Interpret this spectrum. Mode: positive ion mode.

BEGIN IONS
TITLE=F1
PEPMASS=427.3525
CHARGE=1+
69.0701 2
81.0700 3
86.0965 5 C5H12N+
95.0854 3
109.1013 2
128.1068 7 C7H14NO+
145.1335 14 C7H17N2O+
217.1589 2
308.2946 100 C20H38NO+
409.3799 8
END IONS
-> Tentatively CCCCCCCCC=CCCCCCCCC(=O)NCCN(CCO)CC(=O)O or a related isomer (C24H46N2O4, [M+H]+). Estimated probability 0.52. tR 381 s.
Ranked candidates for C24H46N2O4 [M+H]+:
52% CCCCCCCCC=CCCCCCCCC(=O)NCCN(CCO)CC(=O)O
48% none of these

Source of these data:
Source given for the study: environmental samples
Acquired on: Q Exactive
Study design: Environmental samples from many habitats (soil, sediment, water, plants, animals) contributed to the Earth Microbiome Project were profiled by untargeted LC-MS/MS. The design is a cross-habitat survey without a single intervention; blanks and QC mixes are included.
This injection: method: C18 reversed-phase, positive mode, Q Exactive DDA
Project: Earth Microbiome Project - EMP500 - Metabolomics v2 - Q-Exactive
